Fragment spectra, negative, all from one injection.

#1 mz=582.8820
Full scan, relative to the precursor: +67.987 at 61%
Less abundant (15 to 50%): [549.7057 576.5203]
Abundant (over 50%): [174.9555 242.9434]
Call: Likely inorganic or metal-containing ion. tR 878 s. Collision energy 25.

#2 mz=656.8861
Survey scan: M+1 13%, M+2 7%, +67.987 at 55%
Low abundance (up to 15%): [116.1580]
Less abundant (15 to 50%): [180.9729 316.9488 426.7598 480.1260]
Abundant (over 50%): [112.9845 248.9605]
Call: Likely inorganic or metal-containing ion. tR 876 s. Collision energy 25.

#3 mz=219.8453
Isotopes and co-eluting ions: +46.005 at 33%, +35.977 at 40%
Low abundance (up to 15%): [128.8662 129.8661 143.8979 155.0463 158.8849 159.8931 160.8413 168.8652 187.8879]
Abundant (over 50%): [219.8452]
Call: Likely inorganic or metal-containing ion. tR 878 s. Collision energy 25.

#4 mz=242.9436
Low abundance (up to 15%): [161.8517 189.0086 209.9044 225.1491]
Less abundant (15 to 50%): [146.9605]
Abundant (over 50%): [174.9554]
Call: Likely inorganic or metal-containing ion. A better scan would help confirm this. The spectrum may be mixed. tR 878 s. Collision energy 25.

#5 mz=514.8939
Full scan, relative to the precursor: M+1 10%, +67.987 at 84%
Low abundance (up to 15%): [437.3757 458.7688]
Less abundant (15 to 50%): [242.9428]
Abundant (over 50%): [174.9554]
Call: Likely inorganic or metal-containing ion. tR 874 s. Collision energy 25.

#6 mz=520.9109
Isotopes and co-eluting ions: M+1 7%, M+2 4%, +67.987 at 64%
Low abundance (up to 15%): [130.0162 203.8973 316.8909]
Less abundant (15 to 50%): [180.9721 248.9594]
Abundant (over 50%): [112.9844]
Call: Likely inorganic or metal-containing ion. tR 874 s. Collision energy 25.

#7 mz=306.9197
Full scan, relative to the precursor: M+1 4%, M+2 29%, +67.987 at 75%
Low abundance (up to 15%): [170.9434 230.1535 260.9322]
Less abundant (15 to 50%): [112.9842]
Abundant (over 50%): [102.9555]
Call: Likely inorganic or metal-containing ion. tR 873 s. Collision energy 25.

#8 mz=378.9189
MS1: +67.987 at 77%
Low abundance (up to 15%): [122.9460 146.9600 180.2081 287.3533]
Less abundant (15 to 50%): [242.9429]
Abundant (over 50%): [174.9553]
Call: Likely inorganic or metal-containing ion. tR 873 s. Collision energy 25.

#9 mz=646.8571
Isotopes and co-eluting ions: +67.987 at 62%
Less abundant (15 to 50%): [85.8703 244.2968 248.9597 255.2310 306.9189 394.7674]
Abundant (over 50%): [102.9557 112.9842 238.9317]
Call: Likely inorganic or metal-containing ion. tR 876 s. Collision energy 25.

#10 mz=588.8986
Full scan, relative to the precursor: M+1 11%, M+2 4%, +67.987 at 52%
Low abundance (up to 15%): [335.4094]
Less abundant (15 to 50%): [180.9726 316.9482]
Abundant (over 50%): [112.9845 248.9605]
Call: Likely inorganic or metal-containing ion. tR 876 s. Collision energy 25.

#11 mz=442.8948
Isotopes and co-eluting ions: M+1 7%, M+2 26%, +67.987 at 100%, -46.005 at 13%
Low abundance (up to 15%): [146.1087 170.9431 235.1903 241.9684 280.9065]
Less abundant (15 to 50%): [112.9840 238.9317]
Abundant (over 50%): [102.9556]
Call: Likely inorganic or metal-containing ion. tR 876 s. Collision energy 25.

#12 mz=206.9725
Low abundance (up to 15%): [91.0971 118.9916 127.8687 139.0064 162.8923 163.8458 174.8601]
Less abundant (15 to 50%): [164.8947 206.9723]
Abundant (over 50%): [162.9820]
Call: Likely inorganic or metal-containing ion. tR 876 s. Collision energy 25.

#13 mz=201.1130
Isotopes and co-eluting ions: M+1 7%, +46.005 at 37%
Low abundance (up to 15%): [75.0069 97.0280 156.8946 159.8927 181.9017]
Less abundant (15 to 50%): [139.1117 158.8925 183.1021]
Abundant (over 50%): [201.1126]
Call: Ion formula probably C10H17O4-. A better scan would help confirm this. tR 873 s. Collision energy 25.

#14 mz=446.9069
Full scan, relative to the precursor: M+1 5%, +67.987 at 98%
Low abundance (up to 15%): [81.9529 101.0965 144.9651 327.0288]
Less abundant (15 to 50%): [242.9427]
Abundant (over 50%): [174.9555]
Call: Likely inorganic or metal-containing ion. tR 878 s. Collision energy 25.

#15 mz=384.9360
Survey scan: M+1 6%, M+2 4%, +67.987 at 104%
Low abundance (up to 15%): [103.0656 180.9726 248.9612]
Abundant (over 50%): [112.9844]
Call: Reads as salt cluster ion (C6O6F9Na2-). tR 874 s. Collision energy 25.

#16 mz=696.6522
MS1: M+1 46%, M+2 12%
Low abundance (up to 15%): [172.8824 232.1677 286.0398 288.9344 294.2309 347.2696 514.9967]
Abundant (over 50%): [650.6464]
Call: Ion formula probably C43H86NO5-. Class: Sphingolipids. tR 876 s. Collision energy 25.
Annotated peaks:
- m/z 650.6464 C42H84NO3- (CH2O2 lost)

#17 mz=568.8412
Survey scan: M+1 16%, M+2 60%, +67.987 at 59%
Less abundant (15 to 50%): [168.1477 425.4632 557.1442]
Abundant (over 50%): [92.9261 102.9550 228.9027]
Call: Likely inorganic or metal-containing ion. tR 878 s. Collision energy 25.

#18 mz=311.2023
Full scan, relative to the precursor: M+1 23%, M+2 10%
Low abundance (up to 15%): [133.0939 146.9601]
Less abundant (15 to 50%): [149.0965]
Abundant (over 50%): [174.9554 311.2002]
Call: Ion formula probably C21H27O2-. tR 873 s. Collision energy 25.

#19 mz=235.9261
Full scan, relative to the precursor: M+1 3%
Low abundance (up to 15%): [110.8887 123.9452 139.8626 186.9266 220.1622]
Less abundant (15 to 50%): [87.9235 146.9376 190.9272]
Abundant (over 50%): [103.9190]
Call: Likely inorganic or metal-containing ion. tR 875 s. Collision energy 25.

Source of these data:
Mass spectrometer: Thermo Q Exactive Orbitrap
Sample metadata: run type: pooled QC; method: negative ion mode; material: Renal cancer cells (RCC4); chromatography: Reversed phase; ACQUITY UPLC CSH C18 (150 x 2.1mm,1.7um); sample source: Renal cancer cells (RCC4) Factor Value[Ion
Dataset: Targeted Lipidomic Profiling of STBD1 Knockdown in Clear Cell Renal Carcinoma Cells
